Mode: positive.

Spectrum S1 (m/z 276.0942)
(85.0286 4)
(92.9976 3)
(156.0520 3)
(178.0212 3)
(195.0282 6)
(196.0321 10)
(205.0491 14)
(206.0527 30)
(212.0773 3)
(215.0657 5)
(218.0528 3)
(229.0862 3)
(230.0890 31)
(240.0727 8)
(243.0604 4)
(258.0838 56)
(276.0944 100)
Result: Ion formula probably C15H15O5+. What was isolated is the M+1 isotope of that ion. RT = 2.6 min

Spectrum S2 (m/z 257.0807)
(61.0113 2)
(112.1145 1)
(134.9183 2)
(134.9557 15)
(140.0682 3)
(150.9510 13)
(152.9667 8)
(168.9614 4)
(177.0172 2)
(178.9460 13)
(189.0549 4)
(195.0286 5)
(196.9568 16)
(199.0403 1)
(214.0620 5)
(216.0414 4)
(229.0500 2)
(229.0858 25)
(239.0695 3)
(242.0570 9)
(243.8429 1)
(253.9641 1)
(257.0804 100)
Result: Composition C15H13O4+; not identified further. Another ion of the same compound would help confirm this. RT = 2.7 min

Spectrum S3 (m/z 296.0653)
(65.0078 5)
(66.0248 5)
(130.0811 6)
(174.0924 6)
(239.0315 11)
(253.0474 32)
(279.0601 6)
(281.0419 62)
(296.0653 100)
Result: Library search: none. Ranked ion formulas (unconfirmed): C15H13ClF2NO+ 0.47. RT = 2.8 min

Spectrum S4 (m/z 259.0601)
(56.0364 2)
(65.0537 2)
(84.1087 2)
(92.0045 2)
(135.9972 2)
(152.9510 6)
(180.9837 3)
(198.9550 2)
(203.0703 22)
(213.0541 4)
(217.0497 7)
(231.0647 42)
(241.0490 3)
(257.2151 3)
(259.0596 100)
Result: C14H11O5+; most likely C14H10O5 as [M+H]+. No structure assigned. Confidence 0.81. RT = 3.0 min.
Peaks:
259.0596 = C14H11O5+ precursor
241.0490 = C14H9O4+ (H2O lost)
231.0647 = C13H11O4+ (CO lost)
217.0497 = C12H9O4+ (C2H2O lost)
213.0541 = C13H9O3+ (CH2O2 lost)
203.0703 = C12H11O3+ (C2O2 lost)

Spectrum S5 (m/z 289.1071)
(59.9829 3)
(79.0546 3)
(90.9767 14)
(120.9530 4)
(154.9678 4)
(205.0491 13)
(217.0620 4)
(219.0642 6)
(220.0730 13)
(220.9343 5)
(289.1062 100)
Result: Ion formula probably C16H17O5+. Confidence 0.51. RT = 3.3 min.
Peaks:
289.1062 = C16H17O5+ precursor
220.0730 = C12H12O4+•
219.0642 = C12H11O4+ (C4H6O lost)
205.0491 = C11H9O4+ (C5H8O lost)
79.0546 = C6H7+

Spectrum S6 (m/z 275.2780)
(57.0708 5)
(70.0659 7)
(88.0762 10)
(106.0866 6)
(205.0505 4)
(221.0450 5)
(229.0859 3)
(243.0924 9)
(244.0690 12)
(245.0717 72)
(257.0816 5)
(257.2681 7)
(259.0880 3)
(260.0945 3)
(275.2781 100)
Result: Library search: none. Formula: undetermined. Small ions: 70.0659 C4H8N+, 57.0708 C4H9+. RT = 3.4 min

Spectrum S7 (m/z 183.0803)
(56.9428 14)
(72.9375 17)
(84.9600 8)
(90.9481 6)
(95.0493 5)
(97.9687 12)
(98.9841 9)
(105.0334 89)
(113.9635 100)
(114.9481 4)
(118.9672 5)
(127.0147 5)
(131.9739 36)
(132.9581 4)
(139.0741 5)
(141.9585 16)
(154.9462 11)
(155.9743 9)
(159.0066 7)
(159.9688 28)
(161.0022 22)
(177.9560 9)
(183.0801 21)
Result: Ion formula probably C13H11O+. Much of the strong signal is not assigned to this ion. RT = 3.6 min

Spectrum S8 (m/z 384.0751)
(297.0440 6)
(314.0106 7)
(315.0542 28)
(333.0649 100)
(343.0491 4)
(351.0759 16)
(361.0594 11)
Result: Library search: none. Ranked ion formulas (unconfirmed): C16H18NO8S+ 0.56; C19H15ClN3O4+ 0.27; C10H19NNaO13+ 0.12. Top candidate: [M+H]+ of C16H17NO8S. Assuming C16H18NO8S+: fragment formulas: 343.0491 C14H15O8S+, 315.0542 C13H15O7S+, 314.0106 C15H8NO5S+, 297.0440 C13H13O6S+. RT = 4.1 min

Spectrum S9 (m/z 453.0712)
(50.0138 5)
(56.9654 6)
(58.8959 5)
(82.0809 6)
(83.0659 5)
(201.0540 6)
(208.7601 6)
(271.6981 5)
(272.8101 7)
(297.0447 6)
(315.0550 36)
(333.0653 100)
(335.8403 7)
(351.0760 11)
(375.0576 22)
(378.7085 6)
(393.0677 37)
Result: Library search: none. Ranked ion formulas (unconfirmed): C17H17N4O9S+ 0.15. RT = 4.1 min

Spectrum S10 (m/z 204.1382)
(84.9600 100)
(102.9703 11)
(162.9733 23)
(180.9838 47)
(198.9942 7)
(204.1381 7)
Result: Likely inorganic or metal-containing ion. Confidence 0.80. RT = 4.4 min

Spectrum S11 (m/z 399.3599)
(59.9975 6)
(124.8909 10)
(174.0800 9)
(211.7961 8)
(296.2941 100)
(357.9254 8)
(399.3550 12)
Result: Tentatively pendecamaine, CCCCCCCCCCCCCCCC(=O)NCCC[N+](C)(C)CC(=O)[O-] or a related isomer (C23H46N2O3, [M+H]+). Confidence 0.57. RT = 4.6 min.
Structure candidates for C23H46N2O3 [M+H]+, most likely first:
pendecamaine, CCCCCCCCCCCCCCCC(=O)NCCC[N+](C)(C)CC(=O)[O-] 0.57
none of these 0.43
Peaks:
399.3550 = C23H47N2O3+ precursor
296.2941 = C19H38NO+ (C4H9NO2 lost)

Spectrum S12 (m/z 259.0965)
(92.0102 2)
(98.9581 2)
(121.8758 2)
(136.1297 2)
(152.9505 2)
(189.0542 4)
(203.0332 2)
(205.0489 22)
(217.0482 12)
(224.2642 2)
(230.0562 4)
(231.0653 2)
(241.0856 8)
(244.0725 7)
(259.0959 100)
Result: Tentatively Ptaeroxylin, CC1=CCc2c(cc3oc(C)cc(=O)c3c2O)OC1 or a related isomer (C15H14O4, [M+H]+). Confidence 0.64. RT = 4.7 min.
Structure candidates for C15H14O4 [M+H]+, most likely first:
Ptaeroxylin, CC1=CCc2c(cc3oc(C)cc(=O)c3c2O)OC1 0.49
5-hydroxy-2,2,8-trimethylpyrano[3,2-g]chromen-6-one, Cc1cc(=O)c2c(O)c3c(cc2o1)OC(C)(C)C=C3 0.05
C=C(C)C1Cc2c(cc3oc(C)cc(=O)c3c2O)O1 (in silico) 0.03
none of these 0.43
Peaks:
259.0959 = C15H15O4+ precursor
244.0725 = C14H12O4+•
241.0856 = C15H13O3+ (H2O lost)
231.0653 = C13H11O4+ (C2H4 lost)
230.0562 = C13H10O4+•
217.0482 = C12H9O4+ (C3H6 lost)
205.0489 = C11H9O4+ (C4H6 lost)
203.0332 = C11H7O4+ (C4H8 lost)
189.0542 = C11H9O3+ (C4H6O lost)

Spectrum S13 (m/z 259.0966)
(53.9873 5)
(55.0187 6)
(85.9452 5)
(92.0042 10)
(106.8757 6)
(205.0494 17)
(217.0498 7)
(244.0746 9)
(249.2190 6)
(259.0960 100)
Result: [M+H]+ of C15H14O4; best candidate, uncertain: Ptaeroxylin, CC1=CCc2c(cc3oc(C)cc(=O)c3c2O)OC1. Confidence 0.57. RT = 5.8 min.
Structure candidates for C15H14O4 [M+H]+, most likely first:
Ptaeroxylin, CC1=CCc2c(cc3oc(C)cc(=O)c3c2O)OC1 0.57
CC1=CCc2c(cc(O)c3c(=O)cc(C)oc23)OC1 0.04
none of these 0.39
Peaks:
259.0960 = C15H15O4+ precursor
244.0746 = C14H12O4+•
217.0498 = C12H9O4+ (C3H6 lost)
205.0494 = C11H9O4+ (C4H6 lost)
55.0187 = C3H3O+

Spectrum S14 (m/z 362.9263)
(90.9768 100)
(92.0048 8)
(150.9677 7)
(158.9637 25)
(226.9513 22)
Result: Likely inorganic or metal-containing ion. Confidence 0.80. RT = 6.8 min

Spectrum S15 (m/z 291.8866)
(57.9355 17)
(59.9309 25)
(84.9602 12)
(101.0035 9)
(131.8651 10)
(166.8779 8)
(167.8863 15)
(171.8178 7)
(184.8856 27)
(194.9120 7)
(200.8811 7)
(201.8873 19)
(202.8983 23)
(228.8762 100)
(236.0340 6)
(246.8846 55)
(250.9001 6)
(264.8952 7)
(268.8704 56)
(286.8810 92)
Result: Likely inorganic or metal-containing ion. Confidence 0.80. RT = 8.5 min

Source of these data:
Instrument: LTQ Orbitrap
Preparation in this study: Pure compounds analysed by LC-MS/MS on an LTQ Orbitrap in positive ion mode.
Sample: material: pure plant-isolated natural compound; method: LTQ Orbitrap, positive mode; run type: standard
Project: MSMS-Chooser-[PF078-Stds-01]
MassIVE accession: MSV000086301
